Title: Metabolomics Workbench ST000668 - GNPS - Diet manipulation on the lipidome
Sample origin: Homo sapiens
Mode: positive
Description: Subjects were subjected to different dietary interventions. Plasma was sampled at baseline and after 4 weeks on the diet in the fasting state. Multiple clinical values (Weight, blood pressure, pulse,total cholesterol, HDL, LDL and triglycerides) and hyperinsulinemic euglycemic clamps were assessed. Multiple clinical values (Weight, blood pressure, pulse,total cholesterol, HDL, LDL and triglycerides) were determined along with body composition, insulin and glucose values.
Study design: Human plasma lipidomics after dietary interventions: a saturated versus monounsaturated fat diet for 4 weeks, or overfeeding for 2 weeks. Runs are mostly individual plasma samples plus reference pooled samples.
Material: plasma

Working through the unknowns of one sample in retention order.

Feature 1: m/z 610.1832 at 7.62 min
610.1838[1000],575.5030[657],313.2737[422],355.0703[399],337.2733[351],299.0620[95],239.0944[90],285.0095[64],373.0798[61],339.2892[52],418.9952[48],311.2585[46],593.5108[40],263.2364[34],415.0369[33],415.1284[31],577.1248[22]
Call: Likely siloxane background ion.

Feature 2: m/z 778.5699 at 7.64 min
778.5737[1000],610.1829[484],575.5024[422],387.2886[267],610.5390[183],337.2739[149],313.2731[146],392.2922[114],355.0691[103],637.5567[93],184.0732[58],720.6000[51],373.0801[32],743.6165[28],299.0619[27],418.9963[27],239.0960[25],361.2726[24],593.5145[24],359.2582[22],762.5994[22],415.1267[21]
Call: Best ion formula, uncertain: C45H81NO7P+. This scan alone may not settle the call.
Peaks:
- 778.5737 C45H81NO7P+ precursor
- 637.5567 C43H73O3+
- 575.5024 C37H67O4+
- 387.2886 C25H39O3+
- 361.2726 C23H37O3+
- 359.2582 C23H35O3+
- 337.2739 C21H37O3+
- 313.2731 C19H37O3+
- 184.0732 C5H15NO4P+

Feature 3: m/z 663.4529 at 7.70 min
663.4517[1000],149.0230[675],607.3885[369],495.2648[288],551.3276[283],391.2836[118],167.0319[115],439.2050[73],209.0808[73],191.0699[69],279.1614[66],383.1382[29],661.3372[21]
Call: The ion is C42H64O4P+.

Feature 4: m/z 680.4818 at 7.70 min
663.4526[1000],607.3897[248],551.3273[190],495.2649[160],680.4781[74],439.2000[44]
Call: [M+NH4]+ of C42H63O4P, probably Tris(2,4-di-tert-butylphenyl)phosphate, CC(C)(C)c1ccc(OP(=O)(Oc2ccc(C(C)(C)C)cc2C(C)(C)C)Oc2ccc(C(C)(C)C)cc2C(C)(C)C)c(C(C)(C)C)c1. Class: Organic phosphoric acids and derivatives.
Possible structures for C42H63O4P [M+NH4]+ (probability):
- Tris(2,4-di-tert-butylphenyl)phosphate, CC(C)(C)c1ccc(OP(=O)(Oc2ccc(C(C)(C)C)cc2C(C)(C)C)Oc2ccc(C(C)(C)C)cc2C(C)(C)C)c(C(C)(C)C)c1, p=0.73
- tris(3,5-ditert-butylphenyl) phosphate, CC(C)(C)c1cc(OP(=O)(Oc2cc(C(C)(C)C)cc(C(C)(C)C)c2)Oc2cc(C(C)(C)C)cc(C(C)(C)C)c2)cc(C(C)(C)C)c1, p=0.04
- none of these, p=0.23
Peaks:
- 680.4781 C42H67NO4P+ precursor
- 663.4526 C42H64O4P+ (loss of NH3)
- 607.3897 C38H56O4P+ (loss of C4H11N)
- 551.3273 C34H48O4P+
- 495.2649 C30H40O4P+
- 439.2000 C26H32O4P+

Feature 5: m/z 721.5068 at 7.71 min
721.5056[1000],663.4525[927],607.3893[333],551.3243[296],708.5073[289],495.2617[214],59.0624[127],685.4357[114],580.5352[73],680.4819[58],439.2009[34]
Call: Best ion formula, uncertain: C44H70N2O4P+. Another ion of the same compound would help confirm this.
Peaks:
- 721.5056 C44H70N2O4P+ precursor
- 680.4819 C42H67NO4P+ (loss of C2H3N)
- 663.4525 C42H64O4P+ (loss of C2H6N2)
- 607.3893 C38H56O4P+
- 551.3243 C34H48O4P+

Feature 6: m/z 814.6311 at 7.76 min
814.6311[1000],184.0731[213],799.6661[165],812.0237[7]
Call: Ion C46H89NO8P+, likely [M+H]+ of C46H88NO8P; structure open.
Peaks:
- 814.6311 C46H89NO8P+ precursor
- 184.0731 C5H15NO4P+

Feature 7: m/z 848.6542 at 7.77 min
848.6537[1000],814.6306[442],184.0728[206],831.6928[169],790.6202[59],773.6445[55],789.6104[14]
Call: Best ion formula, uncertain: C50H91NO7P+. This scan alone may not settle the call.

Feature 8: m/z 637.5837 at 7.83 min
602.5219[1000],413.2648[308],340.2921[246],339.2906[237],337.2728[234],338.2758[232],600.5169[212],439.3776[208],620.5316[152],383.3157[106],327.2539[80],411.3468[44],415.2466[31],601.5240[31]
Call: Best ion formula, uncertain: C39H77N2O4+. Some main peaks are unassigned, so the spectrum may be mixed.

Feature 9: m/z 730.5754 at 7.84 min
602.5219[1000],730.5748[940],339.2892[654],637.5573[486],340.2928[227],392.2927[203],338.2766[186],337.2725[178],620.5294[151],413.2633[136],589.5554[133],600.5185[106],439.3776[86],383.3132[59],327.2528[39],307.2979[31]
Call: A weak lead: PE O-36:2, C41H80NO7P, [M+H]+.
Peaks:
- 730.5748 C41H81NO7P+ precursor
- 620.5294 C39H73O3P+•
- 589.5554 C39H73O3+
- 439.3776 C27H51O4+
- 413.2633 C19H42O7P+
- 383.3132 C23H43O4+
- 339.2892 C21H39O3+
- 337.2725 C21H37O3+

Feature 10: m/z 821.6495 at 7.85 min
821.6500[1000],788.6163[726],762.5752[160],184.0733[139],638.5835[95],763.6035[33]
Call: Likely the lipid SM 41:2;O2 (C46H91N2O6P, [M+Na]+).
Peaks:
- 821.6500 C46H91N2NaO6P+ precursor
- 763.6035 C43H85N2NaO5P+ (loss of C3H6O)
- 762.5752 C43H82NNaO6P+ (loss of C3H9N)

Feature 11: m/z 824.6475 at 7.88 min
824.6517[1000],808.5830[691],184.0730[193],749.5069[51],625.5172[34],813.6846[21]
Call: Best ion formula, uncertain: C48H91NO7P+.

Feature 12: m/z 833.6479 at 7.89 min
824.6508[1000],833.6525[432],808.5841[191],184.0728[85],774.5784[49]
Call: Best ion formula, uncertain: C47H91N2NaO6P+. Another ion of the same compound would help confirm this. Some main peaks are unassigned, so the spectrum may be mixed.

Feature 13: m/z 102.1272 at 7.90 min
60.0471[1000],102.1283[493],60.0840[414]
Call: Best ion formula, uncertain: C6H16N+. Some main peaks are unassigned, so the spectrum may be mixed.

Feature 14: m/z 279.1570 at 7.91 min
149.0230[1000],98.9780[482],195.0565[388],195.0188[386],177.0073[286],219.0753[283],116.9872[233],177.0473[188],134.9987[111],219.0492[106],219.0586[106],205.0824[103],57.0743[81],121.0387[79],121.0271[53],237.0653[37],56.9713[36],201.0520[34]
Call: Ion C16H23O4+, likely [M+H]+ of C16H22O4; structure open. Some main peaks are unassigned, so the spectrum may be mixed.

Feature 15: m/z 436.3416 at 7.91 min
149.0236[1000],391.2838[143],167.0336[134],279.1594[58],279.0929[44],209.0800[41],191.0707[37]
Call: Ion C26H46NO4+, likely [M+NH4]+ of C26H42O4; structure open. This scan alone may not settle the call.
Peaks:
- 391.2838 C24H39O4+ (loss of C2H7N)
- 279.1594 C16H23O4+
- 209.0800 C11H13O4+
- 167.0336 C8H7O4+
- 149.0236 C8H5O3+

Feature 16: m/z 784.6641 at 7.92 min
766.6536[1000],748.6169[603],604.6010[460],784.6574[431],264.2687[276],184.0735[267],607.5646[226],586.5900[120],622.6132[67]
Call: A weak lead: HexCer 40:1;O2, C46H89NO8, [M+H]+.
Peaks:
- 784.6574 C46H90NO8+ precursor
- 766.6536 C46H88NO7+ (loss of H2O)
- 748.6169 C46H84O7+•
- 622.6132 C40H80NO3+
- 607.5646 C39H75O4+
- 604.6010 C40H78NO2+
- 586.5900 C40H76NO+
- 264.2687 C18H34N+
- 184.0735 C9H12O4+•

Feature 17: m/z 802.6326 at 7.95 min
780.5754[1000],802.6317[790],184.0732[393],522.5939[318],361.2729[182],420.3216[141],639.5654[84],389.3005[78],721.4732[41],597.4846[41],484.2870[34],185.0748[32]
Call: The ion is C45H89NO8P+.
Peaks:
- 802.6317 C45H89NO8P+ precursor
- 597.4846 C32H70O7P+
- 522.5939 C36H76N+
- 420.3216 C22H47NO4P+
- 361.2729 C23H37O3+
- 184.0732 C5H15NO4P+

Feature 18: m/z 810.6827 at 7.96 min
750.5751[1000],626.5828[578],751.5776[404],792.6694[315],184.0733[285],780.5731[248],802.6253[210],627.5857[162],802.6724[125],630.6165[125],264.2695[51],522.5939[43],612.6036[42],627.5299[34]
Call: The ion is C48H92NO8+.

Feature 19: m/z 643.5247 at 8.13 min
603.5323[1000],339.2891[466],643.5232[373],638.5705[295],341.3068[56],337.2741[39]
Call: Best ion formula, uncertain: C39H72NaO5+.
Peaks:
- 643.5232 C39H72NaO5+ precursor
- 341.3068 C21H41O3+
- 339.2891 C21H39O3+

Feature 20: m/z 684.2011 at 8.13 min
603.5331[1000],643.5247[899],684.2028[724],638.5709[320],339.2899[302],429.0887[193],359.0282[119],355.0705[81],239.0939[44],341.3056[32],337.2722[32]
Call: Likely siloxane background ion. This scan alone may not settle the call.

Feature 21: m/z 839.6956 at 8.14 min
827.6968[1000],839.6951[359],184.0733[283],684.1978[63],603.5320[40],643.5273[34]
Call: A weak lead: SM 44:3;O2, C49H95N2O6P, [M+H]+.
Peaks:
- 839.6951 C49H96N2O6P+ precursor
- 184.0733 C5H15NO4P+

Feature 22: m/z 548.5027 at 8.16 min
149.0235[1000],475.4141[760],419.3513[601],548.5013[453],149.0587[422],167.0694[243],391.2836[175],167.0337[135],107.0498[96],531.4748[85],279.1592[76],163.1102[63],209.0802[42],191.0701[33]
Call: The ion is C35H66NO3+.
Peaks:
- 548.5013 C35H66NO3+ precursor
- 531.4748 C35H63O3+ (loss of NH3)
- 475.4141 C31H55O3+ (loss of C4H11N)
- 419.3513 C27H47O3+
- 167.0694 C9H11O3+
- 149.0587 C9H9O2+
- 107.0498 C7H7O+
